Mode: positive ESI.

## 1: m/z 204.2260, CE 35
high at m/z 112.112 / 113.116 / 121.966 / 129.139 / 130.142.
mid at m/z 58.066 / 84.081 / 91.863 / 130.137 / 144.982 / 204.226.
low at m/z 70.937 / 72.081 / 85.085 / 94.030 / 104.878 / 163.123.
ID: Ion formula C10H27N4+; adduct and structure open. The selected precursor is its M+1 isotope peak. RT 311 s.

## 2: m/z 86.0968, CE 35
high at m/z 71.074 / 86.097 [C5H12N+ (precursor)].
low at m/z 56.050 [C3H6N+ (C2H6 lost)] / 62.042 / 69.070 [C5H9+ (NH3 lost)] / 70.066.
ID: Best ion formula, uncertain: C5H12N+. Estimated probability 0.84. RT 247 s.
Candidates, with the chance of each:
n,n,n-trimethylethenaminium, C=C[N+](C)(C)C as [M]+ (0.17)
diethyl(methanidylidene)azanium, [CH-]=[N+](CC)CC as [M+H]+ (0.07)
N-ethenyl-N-methylethanamine, C=CN(C)CC as [M+H]+ (0.03)
something else (0.73)

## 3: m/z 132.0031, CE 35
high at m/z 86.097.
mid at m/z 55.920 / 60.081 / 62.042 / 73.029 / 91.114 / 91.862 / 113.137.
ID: No annotation. The spectrum may be mixed. RT 310 s.

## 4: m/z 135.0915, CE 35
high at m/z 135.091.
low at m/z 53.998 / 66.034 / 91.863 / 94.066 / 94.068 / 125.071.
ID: Small ions: 94.066 C6H8N+, 66.034 C4H4N+. RT 265 s.

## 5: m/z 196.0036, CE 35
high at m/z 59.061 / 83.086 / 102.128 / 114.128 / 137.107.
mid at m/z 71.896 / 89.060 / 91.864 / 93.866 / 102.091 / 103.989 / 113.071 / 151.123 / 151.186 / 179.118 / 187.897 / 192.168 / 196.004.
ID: Reads as inorganic or metal-containing ion. A better scan would help confirm this. Estimated probability 0.78. The spectrum may be mixed. RT 263 s.

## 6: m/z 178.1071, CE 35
high at m/z 88.076 [C4H10NO+ (C3H6O3 lost)] / 137.045 / 178.107 [C7H16NO4+ (precursor)].
mid at m/z 61.992 / 70.066 [C4H8N+] / 74.061 [C3H8NO+] / 90.110 / 93.896 / 126.048 / 130.086 [C6H12NO2+ (CH4O2 lost)] / 133.065 / 137.954 / 160.096 [C7H14NO3+ (H2O lost)].
ID: Ion C7H16NO4+, likely [M+H]+ of C7H15NO4; structure open. Estimated probability 0.84. RT 286 s.
Candidates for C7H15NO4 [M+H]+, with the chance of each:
CC(CO)NC(C(=O)O)C(C)O (0.24)
CC(NC(C)(C)C(=O)O)C(O)O (0.16)
CC(O)CNC(C(=O)O)C(C)O (0.09)
something else (0.51)

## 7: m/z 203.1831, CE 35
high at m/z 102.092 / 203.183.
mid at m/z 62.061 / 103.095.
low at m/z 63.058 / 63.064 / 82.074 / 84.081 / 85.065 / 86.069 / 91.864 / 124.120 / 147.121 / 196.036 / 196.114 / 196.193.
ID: Not annotated. RT 251 s.

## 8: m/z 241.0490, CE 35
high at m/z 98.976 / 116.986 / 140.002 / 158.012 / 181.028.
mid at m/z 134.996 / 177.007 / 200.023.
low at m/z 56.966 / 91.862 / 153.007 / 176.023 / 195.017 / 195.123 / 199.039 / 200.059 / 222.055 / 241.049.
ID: Probably not a sample metabolite as such: calcium adduct ion, CaC8H13N2O4+. Estimated probability 0.88. RT 281 s.

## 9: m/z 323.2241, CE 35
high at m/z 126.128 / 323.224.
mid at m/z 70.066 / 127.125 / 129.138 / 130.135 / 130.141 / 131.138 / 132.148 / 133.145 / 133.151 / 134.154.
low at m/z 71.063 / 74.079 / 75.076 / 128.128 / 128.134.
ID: Small ions: 133.145 C5H17N4+, 126.128 C8H16N+, 70.066 C4H8N+. RT 278 s.

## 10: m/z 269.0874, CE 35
high at m/z 137.046 [C5H5N4O+].
mid at m/z 59.050 [C3H7O+].
low at m/z 117.091 / 251.185.
ID: Tentatively Inosine, O=c1nc[nH]c2c1ncn2C1OC(CO)C(O)C1O (C10H12N4O5, [M+H]+). Estimated probability 0.62. RT 249 s.
Candidates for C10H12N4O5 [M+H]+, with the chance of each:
Inosine, O=c1nc[nH]c2c1ncn2C1OC(CO)C(O)C1O (0.62)
Allopurinol riboside, OCC1OC(n2ncc3c(O)ncnc32)C(O)C1O (0.14)
something else (0.24)

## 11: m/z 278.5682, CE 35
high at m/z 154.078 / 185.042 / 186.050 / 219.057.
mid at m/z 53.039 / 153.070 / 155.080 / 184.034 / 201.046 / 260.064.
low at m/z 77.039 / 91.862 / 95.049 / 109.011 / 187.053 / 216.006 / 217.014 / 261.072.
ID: Small ions: 77.039 C6H5+. The spectrum may be mixed. RT 294 s.

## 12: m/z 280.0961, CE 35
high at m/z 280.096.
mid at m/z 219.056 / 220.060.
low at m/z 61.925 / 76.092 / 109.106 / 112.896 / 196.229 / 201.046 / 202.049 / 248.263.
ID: Probably not a sample metabolite as such: calcium adduct ion, CaC11H18N3O3+. Estimated probability 0.67. RT 301 s.

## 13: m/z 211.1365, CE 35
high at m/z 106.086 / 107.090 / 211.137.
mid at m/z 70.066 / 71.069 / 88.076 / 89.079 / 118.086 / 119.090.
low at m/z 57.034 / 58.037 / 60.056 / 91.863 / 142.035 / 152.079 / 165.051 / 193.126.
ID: Ion formula C8H20NO5+; adduct and structure open. The selected precursor is its M+1 isotope peak. RT 264 s.

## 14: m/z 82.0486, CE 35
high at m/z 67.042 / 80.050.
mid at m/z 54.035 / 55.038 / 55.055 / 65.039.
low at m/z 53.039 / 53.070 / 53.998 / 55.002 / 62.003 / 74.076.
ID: No confident match or formula. The spectrum may be mixed. RT 289 s.

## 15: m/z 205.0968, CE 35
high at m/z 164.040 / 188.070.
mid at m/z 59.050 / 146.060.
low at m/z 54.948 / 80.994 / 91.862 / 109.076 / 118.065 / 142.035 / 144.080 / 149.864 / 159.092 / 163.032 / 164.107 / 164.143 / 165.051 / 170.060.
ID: Ion formula C11H13N2O2+; adduct and structure open. RT 270 s.

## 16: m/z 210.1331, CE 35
high at m/z 88.076 [C4H10NO+] / 106.086 [C4H12NO2+ from *N(CCO)CCO] / 210.133 [C8H20NO5+ (precursor)].
mid at m/z 70.066 [C4H8N+] / 118.086 [C5H12NO2+ (C3H8O3 lost)].
low at m/z 57.034 [C3H5O+] / 192.123.
ID: Likely bis-tris, OCCN(CCO)C(CO)(CO)CO (C8H19NO5, [M+H]+). Estimated probability 0.87. RT 275 s.
Candidates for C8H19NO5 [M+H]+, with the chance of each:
bis-tris, OCCN(CCO)C(CO)(CO)CO (0.87)
something else (0.13)

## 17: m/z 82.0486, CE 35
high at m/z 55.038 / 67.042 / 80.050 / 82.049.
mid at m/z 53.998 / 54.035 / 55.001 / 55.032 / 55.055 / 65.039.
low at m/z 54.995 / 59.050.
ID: Mass differences fit HCN to 55.038. The spectrum may be mixed. RT 249 s.

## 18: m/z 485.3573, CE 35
high at m/z 102.092 [C5H12NO+] / 485.357 [C26H49N2O6+ (precursor)].
mid at m/z 84.081 [C5H10N+] / 184.169 [C11H22NO+] / 302.196.
low at m/z 53.928 / 62.030 / 62.061 [C2H8NO+] / 81.070 [C6H9+] / 91.862 / 123.117 [C9H15+] / 173.993 / 196.210 / 198.140 / 329.161 / 441.519 / 445.517 / 470.857.
ID: Tentatively CC1(C)CC(OC(=O)CCC(=O)OC2CC(C)(C)N(CCO)C(C)(C)C2)CC(C)(C)N1CCO or a related isomer (C26H48N2O6, [M+H]+). A better scan would help confirm this. Estimated probability 0.51. RT 268 s.
Candidates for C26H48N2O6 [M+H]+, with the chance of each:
CC1(C)CC(OC(=O)CCC(=O)OC2CC(C)(C)N(CCO)C(C)(C)C2)CC(C)(C)N1CCO (0.36)
CCON1C(C)(C)CC(OC(=O)CCC(=O)OC2CC(C)(C)N(OCC)C(C)(C)C2)CC1(C)C (0.03)
CC1(C)CC(O)CC(C)(C)N1CCOC(=O)CCC(=O)OC1CC(C)(C)N(CCO)C(C)(C)C1 (in silico) (0.03)
CC(O)N1C(C)(C)CC(OC(=O)CCC(=O)OC2CC(C)(C)N(C(C)O)C(C)(C)C2)CC1(C)C (0.03)
something else (0.55)

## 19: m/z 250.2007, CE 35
high at m/z 57.034 [C3H5O+] / 59.050 [C3H7O+] / 157.122 [C9H17O2+ (C3H11NO2 lost)].
mid at m/z 99.081 [C6H11O+] / 101.060 [C5H9O2+] / 117.091 [C6H13O2+] / 233.174 [C12H25O4+ (NH3 lost)].
low at m/z 61.999 / 91.055 [C7H7+] / 91.862 / 95.107 / 101.096 [C6H13O+] / 109.968 / 144.069 / 224.948 / 245.142.
ID: Ion C12H28NO4+, likely [M+NH4]+ of C12H24O4; structure open. Estimated probability 0.85. RT 291 s.

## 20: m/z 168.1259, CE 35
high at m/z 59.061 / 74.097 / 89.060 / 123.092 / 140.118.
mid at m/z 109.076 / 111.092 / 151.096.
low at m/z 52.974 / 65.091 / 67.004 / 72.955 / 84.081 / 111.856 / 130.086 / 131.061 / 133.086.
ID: Small ions: 123.092 C7H11N2+, 111.092 C6H11N2+, 109.076 C6H9N2+, 74.097 C4H12N+. The spectrum may be mixed. RT 273 s.

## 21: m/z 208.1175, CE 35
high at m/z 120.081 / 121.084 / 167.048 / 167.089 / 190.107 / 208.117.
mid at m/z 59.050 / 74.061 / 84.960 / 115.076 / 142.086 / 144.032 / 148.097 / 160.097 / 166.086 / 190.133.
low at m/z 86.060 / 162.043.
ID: Best ion formula, uncertain: C8H18NO5+. The call may need more than this one scan. Much of the strong signal is not assigned to this ion. RT 281 s.

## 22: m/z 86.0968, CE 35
high at m/z 86.097 [C5H12N+ (precursor)].
mid at m/z 71.074.
low at m/z 56.050 [C3H6N+ (C2H6 lost)] / 69.071 [C5H9+ (NH3 lost)] / 70.066.
ID: Best ion formula, uncertain: C5H12N+. Estimated probability 0.84. RT 271 s.
Candidates, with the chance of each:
n,n,n-trimethylethenaminium, C=C[N+](C)(C)C as [M]+ (0.17)
diethyl(methanidylidene)azanium, [CH-]=[N+](CC)CC as [M+H]+ (0.07)
N-ethenyl-N-methylethanamine, C=CN(C)CC as [M+H]+ (0.03)
something else (0.73)

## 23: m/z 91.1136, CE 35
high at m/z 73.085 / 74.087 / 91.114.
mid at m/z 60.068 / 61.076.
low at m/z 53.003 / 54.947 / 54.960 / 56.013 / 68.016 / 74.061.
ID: Mass differences fit NH3 to 74.087. RT 296 s.

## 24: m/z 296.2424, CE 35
high at m/z 59.050 [C3H7O+] / 202.180 [C11H24NO2+ (C3H10O3 lost)].
mid at m/z 87.045 [C4H7O2+] / 102.092 / 117.091 [C6H13O2+] / 251.185.
low at m/z 57.034 / 62.061 / 81.873 / 84.045 / 111.023 / 130.050 / 152.035 / 167.090 / 179.962 / 196.227 / 287.986.
ID: Best ion formula, uncertain: C14H34NO5+. The call may need more than this one scan. Estimated probability 0.82. RT 265 s.

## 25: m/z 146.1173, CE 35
high at m/z 87.044 [C4H7O2+ (C3H9N lost)] / 146.117 [C7H16NO2+ (precursor)].
mid at m/z 60.081 [C3H10N+ (C4H6O2 lost)] / 64.928 / 91.864.
low at m/z 80.887 / 96.008 / 102.067 / 106.101 / 110.016 / 110.137 / 123.964 / 129.071.
ID: Tentatively Acetylcholine, CC(=O)OCC[N+](C)(C)C (C7H16NO2, [M]+). The call may need more than this one scan. Estimated probability 0.55. RT 254 s.
Candidates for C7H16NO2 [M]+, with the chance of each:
Acetylcholine, CC(=O)OCC[N+](C)(C)C (0.55)
something else (0.45)

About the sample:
Acquired on: Thermo Q Exactive Orbitrap
Run type: pooled QC
Run details: material: Eye tissue; chromatography: HILIC; Thermo Accucore Amide HILIC (150 x 2.1mm, 2.6um)
Study: Metabolomic analysis of Axon Regeneration in Xenopus laevis Retina
Accession: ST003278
